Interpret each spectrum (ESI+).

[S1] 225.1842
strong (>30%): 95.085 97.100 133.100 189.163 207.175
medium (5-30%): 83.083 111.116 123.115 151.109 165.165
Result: Mass differences fit 2 H2O to 189.163. Composition C14H25O2+; not identified further. A better scan would help confirm this. Elutes at 5.1 min.

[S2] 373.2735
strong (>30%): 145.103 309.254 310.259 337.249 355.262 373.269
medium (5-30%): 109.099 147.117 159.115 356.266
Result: Mass differences fit H2O to 355.262. Fragments with one fitting formula: 147.117 C11H15+. Elutes at 5.2 min.

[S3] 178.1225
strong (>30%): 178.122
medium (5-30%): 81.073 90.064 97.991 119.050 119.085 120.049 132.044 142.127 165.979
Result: Tentative composition C11H16NO+. Elutes at 4.8 min.

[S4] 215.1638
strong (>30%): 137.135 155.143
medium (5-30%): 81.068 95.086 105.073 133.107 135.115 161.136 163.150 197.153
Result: Mass differences fit H2O to 197.153, C2H4O2 to 155.143. Likely formula C12H22O3 ([M+H]+, ion C12H23O3+). A better scan would help confirm this. Estimated probability 0.92. Elutes at 5.2 min.

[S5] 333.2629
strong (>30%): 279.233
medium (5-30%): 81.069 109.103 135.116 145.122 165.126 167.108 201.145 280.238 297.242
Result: Mass differences fit 2 H2O to 297.242. Tentative composition C18H37O5+. Elutes at 4.9 min.

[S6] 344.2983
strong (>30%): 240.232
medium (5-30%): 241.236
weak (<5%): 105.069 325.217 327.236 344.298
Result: Composition C19H39N2O3+; not identified further. The selected precursor is its M+1 isotope peak. Estimated probability 0.92. Elutes at 4.9 min.

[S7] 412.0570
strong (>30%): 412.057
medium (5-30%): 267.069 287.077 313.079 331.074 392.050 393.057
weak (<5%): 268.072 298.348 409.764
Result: Mass differences fit HF to 392.050. Assigned ions: 392.050 C17H12F2N3O4S+, 313.079 C14H12F3N2O3+, 287.077 C16H10F3N2+. Likely formula C17H12F3N3O4S ([M+H]+, ion C17H13F3N3O4S+). Estimated probability 0.89. Elutes at 4.7 min.
Possible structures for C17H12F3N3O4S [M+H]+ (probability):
0.47 Carboxylic acid celecoxib, NS(=O)(=O)c1ccc(-n2nc(C(F)(F)F)cc2-c2ccc(C(=O)O)cc2)cc1
0.03 NS(=O)(=O)c1ccc(-n2nc(C(F)(F)F)cc2-c2cccc(C(=O)O)c2)cc1 (in silico)
0.03 NS(=O)(=O)c1ccc(-n2nc(-c3ccc(C(=O)O)cc3)cc2C(F)(F)F)cc1 (in silico)
0.47 not listed

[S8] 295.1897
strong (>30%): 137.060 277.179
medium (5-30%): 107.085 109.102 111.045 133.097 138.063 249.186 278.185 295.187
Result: Mass differences fit H2O to 277.179. Composition C17H27O4+; not identified further. A better scan would help confirm this. Estimated probability 0.96. Elutes at 4.9 min.

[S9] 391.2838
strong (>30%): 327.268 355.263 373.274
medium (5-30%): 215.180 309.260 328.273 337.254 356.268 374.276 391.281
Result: Mass differences fit CH2O2 + H2O to 327.268. Composition C24H39O4+; not identified further. A better scan would help confirm this. Elutes at 5.0 min.

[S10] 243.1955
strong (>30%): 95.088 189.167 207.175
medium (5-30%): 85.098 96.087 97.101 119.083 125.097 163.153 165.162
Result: Composition C14H27O3+; not identified further. Elutes at 5.2 min.

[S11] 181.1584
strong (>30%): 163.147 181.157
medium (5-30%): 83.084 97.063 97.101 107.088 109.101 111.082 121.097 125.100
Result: Mass differences fit H2O to 163.147. Tentatively 5-Dodecanolide, CCCCCCCC1CCCC(=O)O1 or a related isomer (C12H22O2, [M+H-H2O]+). A better scan would help confirm this. Estimated probability 0.70. Elutes at 5.1 min.

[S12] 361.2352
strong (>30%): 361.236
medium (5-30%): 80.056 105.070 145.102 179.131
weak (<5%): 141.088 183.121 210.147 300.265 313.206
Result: Fragments with one fitting formula: 105.070 C8H9+. Elutes at 5.2 min.

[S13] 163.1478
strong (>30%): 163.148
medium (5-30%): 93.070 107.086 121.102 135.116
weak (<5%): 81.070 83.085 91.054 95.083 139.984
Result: Mass differences fit C2H4 to 135.116. Tentative composition C12H19+. A better scan would help confirm this. Elutes at 5.0 min.

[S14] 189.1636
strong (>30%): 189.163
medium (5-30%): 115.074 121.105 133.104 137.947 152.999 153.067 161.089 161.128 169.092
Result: Composition C14H21+; not identified further. A better scan would help confirm this. Elutes at 5.2 min.

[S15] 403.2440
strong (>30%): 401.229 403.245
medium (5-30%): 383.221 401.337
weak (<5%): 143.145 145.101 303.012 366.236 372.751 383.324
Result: Tentative composition C22H36NaO5+. A better scan would help confirm this. Elutes at 4.8 min.

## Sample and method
Species: Homo sapiens
Mass spectrometer: maXis impact HD
Extract: 90% ethanol-water
Material: stool (fecal swab)
Method: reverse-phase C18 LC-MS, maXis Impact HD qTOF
Dataset: American Gut Phase 1 - Metabolomics
Tags: human, stool, fecal, metabolome
